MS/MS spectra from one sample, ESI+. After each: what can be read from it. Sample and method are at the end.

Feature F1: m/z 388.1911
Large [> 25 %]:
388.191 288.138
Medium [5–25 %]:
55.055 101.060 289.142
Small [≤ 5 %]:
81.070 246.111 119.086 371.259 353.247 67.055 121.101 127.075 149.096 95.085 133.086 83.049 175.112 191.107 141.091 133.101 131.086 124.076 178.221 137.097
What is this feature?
Ranked ion formulas (unconfirmed): C25H26NO3+ (score 0.67, explains 80%). Under C25H26NO3+: fragments: 288.138 C20H18NO+, 191.107 C12H15O2+, 175.112 C12H15O+, 149.096 C10H13O+, 141.091 C8H13O2+, 137.097 C9H13O+, 133.101 C10H13+, 131.086 C10H11+, 127.075 C7H11O2+, 124.076 C7H10NO+, 121.101 C9H13+, 119.086 C9H11+, 101.060 C5H9O2+, 95.085 C7H11+, 83.049 C5H7O+, 81.070 C6H9+, 67.055 C5H7+, 55.055 C4H7+. Observed at 238 s.

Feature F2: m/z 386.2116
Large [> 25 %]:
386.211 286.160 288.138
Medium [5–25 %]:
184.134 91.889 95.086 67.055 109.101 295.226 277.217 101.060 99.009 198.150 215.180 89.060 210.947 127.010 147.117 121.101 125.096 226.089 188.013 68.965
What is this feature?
Ranked ion formulas (unconfirmed): C26H28NO2+ (score 0.72, explains 68%). Under C26H28NO2+: main product ions: 288.138 C20H18NO+, 286.160 C21H20N+, 215.180 C16H23+, 198.150 C11H20NO2+, 184.134 C10H18NO2+, 147.117 C11H15+, 125.096 C8H13O+, 121.101 C9H13+, 109.101 C8H13+, 101.060 C5H9O2+, 95.086 C7H11+, 67.055 C5H7+. Observed at 241 s.

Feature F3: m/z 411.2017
Large [> 25 %]:
237.076 [C12H13O5+] 251.055 [C12H11O6+] 83.049 [C5H7O+] 307.117 [C16H19O6+] 341.249
Medium [5–25 %]:
359.185 238.079 191.070 [C11H11O3+] 209.081 [C11H13O4+] 69.070 [C5H9+] 255.086 [C12H15O6+] 269.066 [C12H13O7+] 95.086 [C7H11+] 325.128 [C16H21O7+ (loss of C5H10O)] 167.034 [C8H7O4+] 359.259 308.122 93.070 [C7H9+] 252.059 165.055 [C9H9O3+] 147.117 [C11H15+] 381.859 323.238
Small [≤ 5 %]:
81.070 [C6H9+] 151.112 [C10H15O+] 300.160 95.049 [C6H7O+] 223.060 [C11H11O5+]
Annotation?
Ion formula probably C21H31O8+. (p = 0.65). Observed at 243 s.

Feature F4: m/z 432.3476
Large [> 25 %]:
432.347 [C27H46NO3+ (precursor)] 309.123 273.222 [C19H29O+] 255.211 [C19H27+]
Medium [5–25 %]:
274.226 81.070 [C6H9+] 119.086 [C9H11+] 95.086 [C7H11+] 93.070 [C7H9+] 357.279 [C24H37O2+ (loss of C3H9NO)] 414.339 133.101 [C10H13+] 173.133 [C13H17+] 91.889 287.139 305.150 138.055 [C7H8NO2+] 107.086 [C8H11+] 109.065 [C7H9O+] 256.214 297.105 283.022 121.102 [C9H13+] 287.987 135.081 [C9H11O+] 85.065 [C5H9O+] 390.919 398.717
What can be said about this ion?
Ion formula C27H46NO3+; adduct and structure open. (p = 0.94). Observed at 245 s.

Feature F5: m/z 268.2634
Large [> 25 %]:
268.264 [C17H34NO+ (precursor)]
Medium [5–25 %]:
69.070 [C5H9+] 226.253 [C15H32N+ (loss of C2H2O)] 73.040 95.086 [C7H11+] 91.890 250.177 184.100 109.101 [C8H13+] 90.977 251.201 141.128 [C9H17O+] 57.070 [C4H9+] 60.045 [C2H6NO+] 97.065 [C6H9O+] 136.062 81.070 [C6H9+] 67.055 [C5H7+] 135.117 [C10H15+] 71.086 [C5H11+] 220.781 227.047 89.060 125.133 [C9H17+]
Small [≤ 5 %]:
93.070 [C7H9+] 209.237 123.117 [C9H15+] 77.097
What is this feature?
Ion formula probably C17H34NO+. (p = 0.86). Observed at 282 s.

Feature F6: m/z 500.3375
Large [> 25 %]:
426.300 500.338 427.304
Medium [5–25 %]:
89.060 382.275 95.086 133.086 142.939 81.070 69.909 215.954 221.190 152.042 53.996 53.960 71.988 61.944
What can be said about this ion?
Fragments with one fitting formula: 133.086 C6H13O3+, 95.086 C7H11+, 89.060 C4H9O2+, 81.070 C6H9+. Observed at 283 s.

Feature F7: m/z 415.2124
Large [> 25 %]:
119.086 [C9H11+]
Medium [5–25 %]:
120.089 135.081 [C9H11O+] 145.061 106.050 90.977 111.044 [C6H7O2+]
Small [≤ 5 %]:
220.935 80.948 71.086 [C5H11+] 147.066 [C6H11O4+] 109.101 [C8H13+]
Best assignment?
Ion formula probably C24H31O6+. (p = 0.82). Observed at 310 s.

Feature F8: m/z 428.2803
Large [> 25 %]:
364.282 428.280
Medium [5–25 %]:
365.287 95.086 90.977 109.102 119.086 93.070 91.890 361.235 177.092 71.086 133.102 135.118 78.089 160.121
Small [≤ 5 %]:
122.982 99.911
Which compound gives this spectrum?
Fragments with one fitting formula: 133.102 C10H13+, 119.086 C9H11+, 109.102 C8H13+, 95.086 C7H11+, 93.070 C7H9+, 71.086 C5H11+. Observed at 310 s.

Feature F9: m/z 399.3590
Large [> 25 %]:
296.295 [C19H38NO+] 297.298
Medium [5–25 %]:
128.954 71.086 [C5H11+] 57.070 [C4H9+] 129.055 [C6H9O3+] 64.978 262.923 111.044 [C6H7O2+] 85.101 [C6H13+]
Small [≤ 5 %]:
81.070 [C6H9+] 90.977 101.060 [C5H9O2+]
Best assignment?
Likely pendecamaine, CCCCCCCCCCCCCCCC(=O)NCCC[N+](C)(C)CC(=O)[O-] or a close isomer (C23H46N2O3, [M+H]+). (p = 0.76). Observed at 313 s.
Possible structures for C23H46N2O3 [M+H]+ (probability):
  pendecamaine, CCCCCCCCCCCCCCCC(=O)NCCC[N+](C)(C)CC(=O)[O-]: 76%
  not listed: 24%

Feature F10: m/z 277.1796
Large [> 25 %]:
137.060 [C8H9O2+] 80.948 149.023 [C8H5O3+]
Medium [5–25 %]:
81.070 [C6H9+] 90.977 64.978 111.044 [C6H7O2+] 133.102 [C10H13+] 161.133 [C12H17+] 107.086 [C8H11+] 115.075 [C6H11O2+] 95.086 [C7H11+] 138.063 161.096 [C11H13O+] 57.070 [C4H9+] 175.112 [C12H15O+] 277.179 [C17H25O3+ (precursor)] 231.174 [C16H23O+ (loss of CH2O2)] 86.097 93.070 [C7H9+] 67.055 [C5H7+] 125.060 [C7H9O2+] 55.055 [C4H7+]
Small [≤ 5 %]:
105.070 [C8H9+] 235.266 123.080 [C8H11O+] 116.089 167.034
Identity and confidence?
C17H25O3+; most likely C17H24O3 as [M+H]+. No structure assigned. (p = 0.80). Observed at 315 s.

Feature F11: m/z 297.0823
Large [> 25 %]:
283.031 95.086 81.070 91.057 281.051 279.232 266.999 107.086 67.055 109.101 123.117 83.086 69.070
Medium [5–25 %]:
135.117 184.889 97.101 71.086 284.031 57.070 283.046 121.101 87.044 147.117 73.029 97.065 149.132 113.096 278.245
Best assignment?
Fragments with one fitting formula: 97.065 C6H9O+, 95.086 C7H11+, 87.044 C4H7O2+, 83.086 C6H11+, 81.070 C6H9+, 73.029 C3H5O2+, 71.086 C5H11+, 69.070 C5H9+, 67.055 C5H7+, 57.070 C4H9+. Observed at 346 s.

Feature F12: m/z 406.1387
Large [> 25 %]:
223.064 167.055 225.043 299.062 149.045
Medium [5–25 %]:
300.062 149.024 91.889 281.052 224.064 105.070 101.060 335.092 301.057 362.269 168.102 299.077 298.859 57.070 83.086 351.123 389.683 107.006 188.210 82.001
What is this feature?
Fragments with one fitting formula: 105.070 C8H9+, 101.060 C5H9O2+, 83.086 C6H11+, 57.070 C4H9+. Observed at 347 s.

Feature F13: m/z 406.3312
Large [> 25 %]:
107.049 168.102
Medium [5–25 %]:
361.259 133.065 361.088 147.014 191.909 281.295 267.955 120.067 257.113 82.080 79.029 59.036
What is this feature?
Fragments with one fitting formula: 107.049 C7H7O+, 79.029 C4H3N2+. Ranked ion formulas (unconfirmed): C25H44NO3+ (score 0.42, explains 41%). Observed at 372 s.

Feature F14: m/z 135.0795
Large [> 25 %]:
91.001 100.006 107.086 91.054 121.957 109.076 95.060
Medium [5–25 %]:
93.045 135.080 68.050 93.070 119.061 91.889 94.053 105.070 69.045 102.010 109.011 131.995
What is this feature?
Neutral losses: CO to 107.086, C2H2O to 93.070. Fragments with one fitting formula: 119.061 C7H7N2+, 107.086 C8H11+, 105.070 C8H9+, 95.060 C5H7N2+, 93.070 C7H9+, 93.045 C5H5N2+, 91.054 C7H7+, 69.045 C3H5N2+, 68.050 C4H6N+. Observed at 499 s.

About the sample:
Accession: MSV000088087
